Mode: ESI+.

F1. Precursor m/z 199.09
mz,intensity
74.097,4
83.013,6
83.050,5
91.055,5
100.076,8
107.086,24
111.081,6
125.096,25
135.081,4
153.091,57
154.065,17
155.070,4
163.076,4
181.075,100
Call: Fragments with one fitting formula: 125.096 C8H13O+, 111.081 C7H11O+, 107.086 C8H11+, 100.076 C5H10NO+, 83.050 C5H7O+. Retention time: 112 s.

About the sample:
Organism or sample type: Penicillium expansum
Acquired on: Q Exactive Plus
Study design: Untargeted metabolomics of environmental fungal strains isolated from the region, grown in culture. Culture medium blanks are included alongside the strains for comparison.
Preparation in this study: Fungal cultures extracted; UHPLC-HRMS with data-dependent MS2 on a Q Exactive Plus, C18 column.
Method: UHPLC-HRMS ddMS2 C18 Q Exactive Plus
Data set: environmental fungi dataset 01
Tags: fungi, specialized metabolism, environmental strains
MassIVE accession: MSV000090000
